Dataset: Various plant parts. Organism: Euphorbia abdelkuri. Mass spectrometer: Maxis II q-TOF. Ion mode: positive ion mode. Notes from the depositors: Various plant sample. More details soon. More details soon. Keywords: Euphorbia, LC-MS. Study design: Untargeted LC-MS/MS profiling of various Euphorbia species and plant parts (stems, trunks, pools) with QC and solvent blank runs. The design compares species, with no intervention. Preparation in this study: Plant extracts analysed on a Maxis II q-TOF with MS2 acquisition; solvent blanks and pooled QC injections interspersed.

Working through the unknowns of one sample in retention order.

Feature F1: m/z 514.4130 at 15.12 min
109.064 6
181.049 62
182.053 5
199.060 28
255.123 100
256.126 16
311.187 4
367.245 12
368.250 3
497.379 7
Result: Ion formula probably C29H56NO6+. A better scan would help confirm this.
Assigned peaks: 109.064 C7H9O+; 181.049 C9H9O4+; 199.060 C9H11O5+; 255.123 C13H19O5+; 497.379 C29H53O6+ loss of NH3

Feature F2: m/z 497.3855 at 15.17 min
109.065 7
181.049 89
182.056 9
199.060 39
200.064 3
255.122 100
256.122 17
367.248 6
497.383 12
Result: C29H53O6+; most likely C29H52O6 as [M+H]+. No structure assigned.
Assigned peaks: 109.065 C7H9O+; 181.049 C9H9O4+; 199.060 C9H11O5+; 255.122 C13H19O5+; 367.248 C21H35O5+; 497.383 C29H53O6+ (precursor)

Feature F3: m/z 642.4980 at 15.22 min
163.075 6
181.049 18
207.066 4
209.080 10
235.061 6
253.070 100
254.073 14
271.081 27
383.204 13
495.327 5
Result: C36H68NO8+; most likely C36H64O8 as [M+NH4]+. No structure assigned. A better scan would help confirm this.
Assigned peaks: 163.075 C10H11O2+; 181.049 C9H9O4+; 209.080 C11H13O4+; 235.061 C12H11O5+; 253.070 C12H13O6+; 271.081 C12H15O7+

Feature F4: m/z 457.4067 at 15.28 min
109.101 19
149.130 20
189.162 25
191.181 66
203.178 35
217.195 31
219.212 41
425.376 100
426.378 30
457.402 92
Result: Ion formula probably C31H53O2+. A better scan would help confirm this.
Candidates, with the chance of each: COC(C)(C)CCCC(C)(O)C1CCC2(C)C1C(O)CC1C3(C)CCC(O)C(C)(C)C3CCC12C as [M+H-2H2O]+ 9%; COC1CCC2(C)C3CCC4C(=CCC5C(C)(C)C(O)CCC45C)CC3(C)CCC2C1(C)C as [M+H]+ 3%; something else 88%
Assigned peaks: 109.101 C8H13+; 189.162 C14H21+; 191.181 C14H23+; 203.178 C15H23+; 217.195 C16H25+; 219.212 C16H27+; 425.376 C30H49O+ loss of CH4O; 457.402 C31H53O2+ (precursor)

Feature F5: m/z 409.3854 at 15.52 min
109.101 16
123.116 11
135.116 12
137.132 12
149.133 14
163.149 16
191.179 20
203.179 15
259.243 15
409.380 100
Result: The ion is C30H49+. A better scan would help confirm this.
Assigned peaks: 109.101 C8H13+; 123.116 C9H15+; 135.116 C10H15+; 137.132 C10H17+; 149.133 C11H17+; 163.149 C12H19+; 191.179 C14H23+; 203.179 C15H23+; 259.243 C19H31+; 409.380 C30H49+ (precursor)

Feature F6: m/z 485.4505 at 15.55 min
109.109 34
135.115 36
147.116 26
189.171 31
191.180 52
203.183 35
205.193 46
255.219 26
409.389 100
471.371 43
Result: Ion formula probably C32H57N2O+. This ion alone may not settle the call. Some main peaks are unassigned, so the spectrum may be mixed.

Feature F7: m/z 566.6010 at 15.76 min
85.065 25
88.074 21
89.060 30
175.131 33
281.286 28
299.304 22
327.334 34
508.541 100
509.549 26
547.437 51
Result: By mass alone: 89.060 C4H9O2+, 88.074 C4H10NO+. Possible markers: 89.060 (polyethylene glycol unit). Formula: undetermined. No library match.

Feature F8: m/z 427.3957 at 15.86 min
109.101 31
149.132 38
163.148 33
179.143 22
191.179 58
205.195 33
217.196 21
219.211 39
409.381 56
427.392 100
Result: The ion is C30H51O+. A better scan would help confirm this.
Assigned peaks: 109.101 C8H13+; 149.132 C11H17+; 163.148 C12H19+; 179.143 C12H19O+; 191.179 C14H23+; 205.195 C15H25+; 217.196 C16H25+; 219.211 C16H27+; 409.381 C30H49+ loss of H2O; 427.392 C30H51O+ (precursor)
